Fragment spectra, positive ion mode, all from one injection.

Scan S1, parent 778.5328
>50%: 146.9816 [C2H5NaO4P+] / 595.4687
20-50%: 573.4863
5-20%: 184.0730 / 719.4609 [C39H69NaO8P+ (loss of C3H9N)] / 778.5346 [C42H78NNaO8P+ precursor]
<5%: 313.2734 [C19H37O3+] / 463.2209 [C23H37NaO6P+]
Which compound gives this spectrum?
Tentative composition C42H78NNaO8P+. Estimated probability 0.51. It comes off at 18.0 min.

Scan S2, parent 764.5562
>50%: 184.0492
5-20%: 524.3209 / 623.5165 [C38H72O4P+]
Best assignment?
Tentative composition C44H79NO7P+. A better scan would help confirm this. Estimated probability 0.70. It comes off at 18.5 min.

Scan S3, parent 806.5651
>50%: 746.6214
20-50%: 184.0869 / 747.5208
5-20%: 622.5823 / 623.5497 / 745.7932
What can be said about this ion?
Tentative composition C46H81NO8P+. Some main peaks are unassigned, so the spectrum may be mixed. It comes off at 17.7 min.

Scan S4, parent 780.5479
>50%: 146.9816 [C2H5NaO4P+] / 597.4839
20-50%: 575.5019
5-20%: 184.0731 / 465.2367 [C23H39NaO6P+] / 721.4761 [C39H71NaO8P+ (loss of C3H9N)] / 780.5484 [C42H80NNaO8P+ precursor]
Annotation?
Ion C42H80NNaO8P+, likely [M+Na]+ of C42H80NO8P; structure open. Likely class: Glycerophospholipids. Estimated probability 0.83. It comes off at 19.1 min.

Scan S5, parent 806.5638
>50%: 623.5005 / 747.4925 [C41H73NaO8P+ (loss of C3H9N)]
20-50%: 146.9817 [C2H5NaO4P+] / 601.5184 [C39H69O4+] / 806.5666 [C44H82NNaO8P+ precursor]
What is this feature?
Likely the lipid PC 36:3 (C44H82NO8P, [M+Na]+). Estimated probability 0.83. It comes off at 19.6 min.

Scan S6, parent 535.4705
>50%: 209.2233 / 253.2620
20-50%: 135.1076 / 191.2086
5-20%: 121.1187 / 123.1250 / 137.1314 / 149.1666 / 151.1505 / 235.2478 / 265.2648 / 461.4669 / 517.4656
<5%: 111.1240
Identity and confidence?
Ion formula C34H63O4+; adduct and structure open. A better scan would help confirm this. It comes off at 18.1 min.

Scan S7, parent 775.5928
>50%: 146.9816 / 570.5462 [C35H72NO4+] / 592.5280 [C37H70NO4+]
20-50%: 716.5204 [C39H75NO8P+ (loss of C3H9N)]
5-20%: 474.2960 [C24H45NO6P+] / 775.5939 [C42H84N2O8P+ precursor]
<5%: 593.5325
What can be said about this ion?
Tentative composition C42H84N2O8P+. A better scan would help confirm this. Estimated probability 0.76. It comes off at 19.4 min.

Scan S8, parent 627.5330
>50%: 341.3044 [C21H41O3+]
20-50%: 95.0851 [C7H11+] / 119.0852 [C9H11+] / 627.5333 [C41H71O4+ precursor]
5-20%: 91.0537 [C7H7+] / 93.0694 [C7H9+] / 97.1007 [C7H13+] / 105.0695 [C8H9+] / 109.1008 [C8H13+] / 123.1165 [C9H15+] / 133.1009 [C10H13+] / 147.1166 [C11H15+] / 203.1790 [C15H23+] / 395.3149 [C24H43O4+]
What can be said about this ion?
Tentative composition C41H71O4+. It comes off at 17.2 min.

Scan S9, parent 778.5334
>50%: 146.9817 [C2H5NaO4P+] / 595.4691 / 719.4614 [C39H69NaO8P+ (loss of C3H9N)]
20-50%: 573.4868 [C37H65O4+] / 778.5342 [C42H78NNaO8P+ precursor]
5-20%: 596.4730 / 720.4664
What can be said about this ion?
Tentative composition C42H78NNaO8P+. Estimated probability 0.51. It comes off at 17.6 min.

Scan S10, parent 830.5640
>50%: 647.4995
20-50%: 146.9816 [C2H5NaO4P+] / 625.5179
5-20%: 771.4921 [C43H73NaO8P+ (loss of C3H9N)]
<5%: 339.2885 [C21H39O3+] / 830.5671 [C46H82NNaO8P+ precursor]
Best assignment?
Ion C46H82NNaO8P+, likely [M+Na]+ of C46H82NO8P; structure open. Likely class: Glycerophospholipids. Estimated probability 0.78. It comes off at 18.9 min.

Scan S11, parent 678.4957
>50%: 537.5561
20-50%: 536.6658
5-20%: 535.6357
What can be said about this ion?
Reads as inorganic or metal-containing ion. A better scan would help confirm this. Estimated probability 0.71. It comes off at 18.1 min.

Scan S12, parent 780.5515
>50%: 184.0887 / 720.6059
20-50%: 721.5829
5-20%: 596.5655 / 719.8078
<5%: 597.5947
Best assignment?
Tentative composition C44H79NO8P+. A better scan would help confirm this. It comes off at 17.2 min.

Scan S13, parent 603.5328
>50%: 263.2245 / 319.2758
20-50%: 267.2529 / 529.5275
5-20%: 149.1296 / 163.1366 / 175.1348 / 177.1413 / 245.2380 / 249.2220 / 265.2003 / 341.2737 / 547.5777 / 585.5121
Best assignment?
Tentative composition C39H71O4+. It comes off at 17.3 min.

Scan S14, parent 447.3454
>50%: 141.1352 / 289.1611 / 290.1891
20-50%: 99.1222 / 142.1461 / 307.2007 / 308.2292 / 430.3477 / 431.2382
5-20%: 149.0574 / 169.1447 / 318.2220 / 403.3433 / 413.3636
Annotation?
Tentative composition C28H47O4+. A better scan would help confirm this. Some main peaks are unassigned, so the spectrum may be mixed. It comes off at 18.2 min.

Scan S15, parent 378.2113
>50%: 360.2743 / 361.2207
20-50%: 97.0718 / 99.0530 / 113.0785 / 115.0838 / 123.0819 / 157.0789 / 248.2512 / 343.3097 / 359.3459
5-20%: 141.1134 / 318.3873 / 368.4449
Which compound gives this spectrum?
Tentative composition C17H32NO8+. A better scan would help confirm this. Some main peaks are unassigned, so the spectrum may be mixed. It comes off at 17.8 min.

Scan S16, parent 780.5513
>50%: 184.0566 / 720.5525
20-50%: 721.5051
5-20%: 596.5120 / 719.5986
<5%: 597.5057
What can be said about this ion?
Tentative composition C44H79NO8P+. A better scan would help confirm this. It comes off at 17.7 min.

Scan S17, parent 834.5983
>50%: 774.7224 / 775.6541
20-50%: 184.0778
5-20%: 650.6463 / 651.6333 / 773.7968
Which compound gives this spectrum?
Ion formula C48H85NO8P+; adduct and structure open. A better scan would help confirm this. Some main peaks are unassigned, so the spectrum may be mixed. It comes off at 19.9 min.

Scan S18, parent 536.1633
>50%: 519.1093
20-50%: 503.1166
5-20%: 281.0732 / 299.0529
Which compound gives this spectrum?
Reads as siloxane background ion. A better scan would help confirm this. Estimated probability 0.93. It comes off at 18.8 min.

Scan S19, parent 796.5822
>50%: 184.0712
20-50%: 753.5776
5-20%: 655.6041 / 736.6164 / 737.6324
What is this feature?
Ion formula C45H83NO8P+; adduct and structure open. A better scan would help confirm this. It comes off at 19.9 min.

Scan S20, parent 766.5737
>50%: 184.1319 [C10H18NO2+]
20-50%: 625.6074
5-20%: 526.4252 [C34H56NO3+]
Annotation?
Tentative composition C44H81NO7P+. A better scan would help confirm this. Estimated probability 0.88. It comes off at 19.7 min.

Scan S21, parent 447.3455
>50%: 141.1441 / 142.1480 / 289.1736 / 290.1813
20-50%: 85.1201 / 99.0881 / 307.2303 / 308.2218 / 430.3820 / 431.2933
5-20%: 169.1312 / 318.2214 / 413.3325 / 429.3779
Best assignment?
Tentative composition C28H47O4+. Some main peaks are unassigned, so the spectrum may be mixed. It comes off at 17.8 min.

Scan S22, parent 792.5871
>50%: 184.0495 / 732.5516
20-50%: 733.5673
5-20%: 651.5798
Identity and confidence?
Likely the lipid PC 38:4 (C46H84NO8P, [M+H-H2O]+). Estimated probability 0.77. It comes off at 19.5 min.

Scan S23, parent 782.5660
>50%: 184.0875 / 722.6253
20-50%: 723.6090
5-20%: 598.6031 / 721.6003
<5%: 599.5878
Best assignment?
Tentative composition C44H81NO8P+. A better scan would help confirm this. Some main peaks are unassigned, so the spectrum may be mixed. It comes off at 19.0 min.

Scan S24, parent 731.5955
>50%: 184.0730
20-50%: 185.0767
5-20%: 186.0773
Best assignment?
A weak lead: SM 36:2;O2, C41H81N2O6P, [M+H]+. What was isolated is the M+2 isotope of that ion. Estimated probability 0.56. It comes off at 18.6 min.

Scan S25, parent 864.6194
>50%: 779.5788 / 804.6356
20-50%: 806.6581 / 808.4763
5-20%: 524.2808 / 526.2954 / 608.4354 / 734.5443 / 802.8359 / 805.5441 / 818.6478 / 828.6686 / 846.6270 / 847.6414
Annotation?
Tentative composition C46H90NO11S+. A better scan would help confirm this. It comes off at 17.5 min.

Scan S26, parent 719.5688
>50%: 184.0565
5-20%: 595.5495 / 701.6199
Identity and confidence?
Tentative composition C39H80N2O7P+. A better scan would help confirm this. It comes off at 17.6 min.

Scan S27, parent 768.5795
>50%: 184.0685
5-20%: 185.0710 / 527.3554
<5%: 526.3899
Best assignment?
Tentative composition C44H81NO7P+. What was isolated is the M+2 isotope of that ion. It comes off at 19.7 min.

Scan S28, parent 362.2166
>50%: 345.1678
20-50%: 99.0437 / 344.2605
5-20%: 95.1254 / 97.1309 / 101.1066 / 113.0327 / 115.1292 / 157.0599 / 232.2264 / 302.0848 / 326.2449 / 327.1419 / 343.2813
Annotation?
Ion formula C17H32NO7+; adduct and structure open. A better scan would help confirm this. It comes off at 17.9 min.

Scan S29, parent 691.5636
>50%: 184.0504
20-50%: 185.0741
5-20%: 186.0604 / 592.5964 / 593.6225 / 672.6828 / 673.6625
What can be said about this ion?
Reads as inorganic or metal-containing ion. A better scan would help confirm this. Estimated probability 0.74. It comes off at 17.2 min.

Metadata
Acquired on: LTQ Velos ETD
Sample: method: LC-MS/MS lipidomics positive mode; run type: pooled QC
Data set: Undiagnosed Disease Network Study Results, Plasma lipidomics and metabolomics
